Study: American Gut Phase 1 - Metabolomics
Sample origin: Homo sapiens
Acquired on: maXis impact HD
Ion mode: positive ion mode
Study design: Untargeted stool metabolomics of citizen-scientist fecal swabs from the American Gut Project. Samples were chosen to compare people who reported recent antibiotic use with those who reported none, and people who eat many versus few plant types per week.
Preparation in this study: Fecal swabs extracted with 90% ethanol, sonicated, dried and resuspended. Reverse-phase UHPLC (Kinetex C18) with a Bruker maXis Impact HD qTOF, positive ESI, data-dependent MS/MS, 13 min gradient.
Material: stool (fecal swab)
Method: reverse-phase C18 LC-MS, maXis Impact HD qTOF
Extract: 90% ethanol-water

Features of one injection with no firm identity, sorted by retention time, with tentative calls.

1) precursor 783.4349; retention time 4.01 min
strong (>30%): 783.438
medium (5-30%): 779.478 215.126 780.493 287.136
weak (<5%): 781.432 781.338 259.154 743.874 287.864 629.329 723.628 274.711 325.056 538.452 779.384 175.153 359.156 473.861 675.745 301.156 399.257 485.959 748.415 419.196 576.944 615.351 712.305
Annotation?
Ion formula C35H68NaO17+; adduct and structure open. This ion alone may not settle the call.

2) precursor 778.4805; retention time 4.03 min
strong (>30%): 778.477 [C35H72NO17+ precursor] 215.126 [C11H19O4+]
medium (5-30%): 259.156 [C16H21NO2+•] 303.178 [C15H27O6+] 133.087 347.206 [C17H31O7+] 761.474 177.114 [C11H15NO+•] 216.130 197.113 89.060 [C4H9O2+] 189.111 [C9H17O4+] 206.080 [C11H12NO3+] 301.150 [C11H25O9+] 762.459 775.967 207.118 409.161 247.115 508.723 677.381 775.335 446.176 711.950 593.302 [C24H49O16+ loss of C11H23NO] 181.106 [C7H17O5+] 410.898 678.509
What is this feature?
Ion formula C35H72NO17+; adduct and structure open. A better scan would help confirm this.

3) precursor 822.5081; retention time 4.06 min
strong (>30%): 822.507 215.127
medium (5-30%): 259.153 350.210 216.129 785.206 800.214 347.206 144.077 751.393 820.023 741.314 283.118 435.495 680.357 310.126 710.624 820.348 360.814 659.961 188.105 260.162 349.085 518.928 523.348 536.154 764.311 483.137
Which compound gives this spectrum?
Tentative composition C37H76NO18+. A better scan would help confirm this.

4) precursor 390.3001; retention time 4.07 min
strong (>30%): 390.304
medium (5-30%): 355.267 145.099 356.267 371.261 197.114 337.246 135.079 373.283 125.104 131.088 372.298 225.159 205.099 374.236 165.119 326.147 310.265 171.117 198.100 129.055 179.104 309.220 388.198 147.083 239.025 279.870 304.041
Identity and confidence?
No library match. No formula scored well. Fragments with one fitting formula: 171.117 C13H15+.

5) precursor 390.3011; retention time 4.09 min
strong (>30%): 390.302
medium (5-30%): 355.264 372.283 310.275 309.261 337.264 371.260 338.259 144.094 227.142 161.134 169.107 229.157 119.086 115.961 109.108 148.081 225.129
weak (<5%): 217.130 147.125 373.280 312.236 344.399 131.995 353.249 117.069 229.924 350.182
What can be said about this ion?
Tentative composition C24H40NO3+.

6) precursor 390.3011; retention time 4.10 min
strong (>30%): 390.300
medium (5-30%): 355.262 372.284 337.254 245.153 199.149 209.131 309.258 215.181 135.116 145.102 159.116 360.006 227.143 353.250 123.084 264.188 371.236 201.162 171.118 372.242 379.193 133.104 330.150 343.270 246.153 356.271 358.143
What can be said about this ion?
Ion formula C24H40NO3+; adduct and structure open.

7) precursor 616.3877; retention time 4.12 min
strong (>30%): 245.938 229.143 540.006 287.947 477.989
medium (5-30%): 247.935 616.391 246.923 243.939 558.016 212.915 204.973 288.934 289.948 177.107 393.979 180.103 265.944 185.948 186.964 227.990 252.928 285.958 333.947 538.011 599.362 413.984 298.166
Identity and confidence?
Tentative composition C28H58NO13+. A better scan would help confirm this. Much of the strong signal is not assigned to this ion.

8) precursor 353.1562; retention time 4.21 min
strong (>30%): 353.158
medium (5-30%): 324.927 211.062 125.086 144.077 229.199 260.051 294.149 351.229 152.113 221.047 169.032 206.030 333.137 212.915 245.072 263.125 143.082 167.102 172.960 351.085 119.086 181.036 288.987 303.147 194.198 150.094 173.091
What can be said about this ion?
Tentative composition C16H26NaO7+. A better scan would help confirm this.

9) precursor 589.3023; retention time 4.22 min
strong (>30%): 589.300 466.232 [C26H32N3O5+ loss of C7H9NO]
medium (5-30%): 299.140 [C17H19N2O3+] 465.219 [C30H29N2O3+ loss of C3H12N2O3] 346.188 [C19H26N2O4+•] 421.239 464.229 [C27H32N2O5+•] 406.210 [C24H28N3O3+ loss of C9H13NO3] 404.196 [C24H26N3O3+ loss of C9H15NO3] 334.187 [C18H26N2O4+•] 343.171 [C24H23O2+] 467.231 [C30H31N2O3+ loss of C3H10N2O3] 347.200 [C24H27O2+] 587.292 333.190 [C17H25N4O3+] 197.109 332.169 [C13H24N4O6+•] 586.049 271.140 [C11H19N4O4+] 269.125 [C11H17N4O4+] 587.243 454.259 [C27H36NO5+ loss of C6H5N3O] 131.074 297.020 300.142 214.108 [C10H16NO4+] 254.149 [C12H20N3O3+] 449.255
Annotation?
C33H41N4O6+; most likely C33H40N4O6 as [M+H]+. No structure assigned. Likely class: Tetrapyrroles and derivatives. A better scan would help confirm this.
Ranked candidates for C33H40N4O6 [M+H]+: 27% C=CC1=C(C)C(CC2=NC(=Cc3[nH]c(CC4NC(=O)C(C)=C4CC)c(C)c3CCC(=O)O)C(CCC(=O)O)=C2C)NC1=O; 3% CCC1=C(C)C(C=c2[nH]c(=Cc3[nH]c(CC4NC(=O)C(C)=C4CC)c(C)c3CCC(=O)O)c(CCC(=O)O)c2C)=NC1=O; 3% CCC1=C(C)C(=O)N=C1C=c1[nH]c(=Cc2[nH]c(CC3NC(=O)C(CC)=C3C)c(C)c2CCC(=O)O)c(CCC(=O)O)c1C; 67% other

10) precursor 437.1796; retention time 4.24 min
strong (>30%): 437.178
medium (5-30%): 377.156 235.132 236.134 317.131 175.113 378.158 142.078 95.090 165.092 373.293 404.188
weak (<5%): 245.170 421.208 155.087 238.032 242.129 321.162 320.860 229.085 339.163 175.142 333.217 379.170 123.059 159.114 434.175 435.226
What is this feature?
Ion formula C20H30NaO9+; adduct and structure open. A better scan would help confirm this.

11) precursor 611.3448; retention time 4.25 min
strong (>30%): 293.186 [C16H25N2O3+] 611.344 [C33H47N4O7+ precursor] 168.101 [C9H14NO2+] 150.091 [C9H12NO+] 609.327 590.306 166.087 [C9H12NO2+]
medium (5-30%): 291.171 [C16H23N2O3+] 275.170 [C11H23N4O4+] 294.186 [C20H24NO+] 608.317 276.176 [C20H22N+] 465.216 [C30H29N2O3+ loss of C3H18N2O4] 169.104 148.075 [C9H10NO+] 466.229 302.153 [C21H20NO+] 180.104 591.309 608.166 301.151 [C12H21N4O5+] 346.189 299.143 [C22H19O+] 347.200 [C24H27O2+] 592.316 300.140 152.099 164.074
Best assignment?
C33H47N4O7+; most likely C33H46N4O7 as [M+H]+. No structure assigned.

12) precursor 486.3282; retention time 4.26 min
strong (>30%): 143.107 [C8H15O2+] 486.327 [C22H48NO10+ precursor]
medium (5-30%): 469.301 [C22H45O10+ loss of NH3] 470.311 144.109 484.285 133.085 [C6H13O3+] 89.058 362.151 285.122 469.250 95.083 323.127
weak (<5%): 137.096 [C9H13O+] 484.384 420.147 429.213 388.062 253.136 238.183 222.108 461.095 134.086 203.078 480.215 345.152 367.150 164.137
Best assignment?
Tentative composition C22H48NO10+. This ion alone may not settle the call.

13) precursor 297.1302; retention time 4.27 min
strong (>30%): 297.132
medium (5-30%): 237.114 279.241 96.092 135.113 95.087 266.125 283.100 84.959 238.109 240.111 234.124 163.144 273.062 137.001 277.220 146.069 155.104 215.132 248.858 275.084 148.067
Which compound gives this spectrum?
Ion formula C13H22NaO6+; adduct and structure open. A better scan would help confirm this.

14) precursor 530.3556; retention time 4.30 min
strong (>30%): 143.106 [C8H15O2+] 530.352 [C24H52NO11+ precursor] 513.333 133.086 [C6H13O3+]
medium (5-30%): 514.324 [C23H48NO11+ loss of CH4] 177.109 221.119 [C16H15N+•] 513.281 89.059 [C4H9O2+] 171.089 254.194 407.289 314.038 517.187 290.176 [C17H24NO3+] 429.206 527.191 144.101 239.113 [C9H19O7+] 260.939 503.213 126.068 189.162 [C14H21+] 141.024 234.081 312.817 527.300 124.076
Annotation?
[M+NH4]+ of C24H48O11; best candidate, uncertain: CCCCCC(=O)OCCOCCOCCOCCOCCOCCOCCOCCOCCO. A better scan would help confirm this.
Ranked candidates for C24H48O11 [M+NH4]+: 62% CCCCCC(=O)OCCOCCOCCOCCOCCOCCOCCOCCOCCO; 38% other

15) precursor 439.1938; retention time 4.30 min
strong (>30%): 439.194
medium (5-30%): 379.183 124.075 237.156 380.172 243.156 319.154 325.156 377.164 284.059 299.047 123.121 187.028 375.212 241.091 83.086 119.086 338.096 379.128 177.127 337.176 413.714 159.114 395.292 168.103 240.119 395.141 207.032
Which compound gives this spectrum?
Tentative composition C20H32NaO9+. A better scan would help confirm this.

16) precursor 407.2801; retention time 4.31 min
strong (>30%): 389.266 [C24H37O4+ loss of H2O] 353.247 [C24H33O2+ loss of 3 H2O] 371.259 [C24H35O3+ loss of 2 H2O] 407.281 [C24H39O5+ precursor]
medium (5-30%): 335.238 [C24H31O+ loss of H8O4] 307.243 [C23H31+ loss of CH8O5] 325.254 [C23H33O+ loss of CH6O4] 145.098 147.118 390.274 [C24H38O4+•] 372.255 133.102 [C10H13+] 197.128 336.241 199.151 354.252 387.262 308.240 143.085 [C11H11+] 326.249 311.202 150.132 229.158 [C16H21O+ loss of C8H18O4] 289.162 200.119 364.236 171.118 [C13H15+] 160.015
Annotation?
[M+H]+ of C24H38O5; probably 3-alpha-7-beta-12-keto, CC(CCC(=O)O)C1CCC2C3C(O)CC4CC(O)CCC4(C)C3CC(=O)C12C or a near isomer. Likely class: Steroids and steroid derivatives.
Ranked candidates for C24H38O5 [M+H]+: 24% 3-alpha-7-beta-12-keto, CC(CCC(=O)O)C1CCC2C3C(O)CC4CC(O)CCC4(C)C3CC(=O)C12C; 9% CC(CCC(=O)O)C1CCC2C3C(=O)CC4CC(O)CCC4(C)C3C(O)CC12C; 8% 3alpha,12beta-Dihydroxy-11-oxo-5beta-cholan-24-oic Acid, CC(CCC(=O)O)C1CCC2C3CCC4CC(O)CCC4(C)C3C(=O)C(O)C12C; 3% CC(CCC(=O)O)C1CC(=O)C2C3CCC4CC(O)CCC4(C)C3CC(O)C12C; 56% other

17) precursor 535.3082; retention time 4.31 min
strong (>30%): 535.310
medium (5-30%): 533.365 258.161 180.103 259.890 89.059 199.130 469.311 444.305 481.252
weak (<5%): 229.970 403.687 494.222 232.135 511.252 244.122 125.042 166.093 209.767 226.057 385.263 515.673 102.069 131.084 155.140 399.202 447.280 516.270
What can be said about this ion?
Tentative composition C24H48NaO11+. This ion alone may not settle the call.

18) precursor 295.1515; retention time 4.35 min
strong (>30%): 295.152 [C14H24NaO5+ precursor] 235.129 [C12H20NaO3+ loss of C2H4O2]
medium (5-30%): 175.111 [C12H15O+ loss of C2H9NaO4]
weak (<5%): 207.136 99.042 [C3H8NaO2+ loss of C11H16O3] 213.155 107.082 115.068 199.091 214.875 293.135 237.111 153.126 [C10H17O+ loss of C4H7NaO4] 254.900 267.066 135.117 [C10H15+ loss of C4H9NaO5] 290.184 219.214 280.124 207.980 253.035 272.007 277.214 234.158
What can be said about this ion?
Tentative composition C14H24NaO5+.

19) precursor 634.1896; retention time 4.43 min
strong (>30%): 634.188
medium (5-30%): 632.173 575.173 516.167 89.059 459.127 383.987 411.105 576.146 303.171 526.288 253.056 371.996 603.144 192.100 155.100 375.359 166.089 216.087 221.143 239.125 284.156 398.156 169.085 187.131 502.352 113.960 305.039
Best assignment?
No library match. No formula scored well. Losses from the precursor: CH5N to 603.144. Fragments with one fitting formula: 89.059 C4H9O2+.
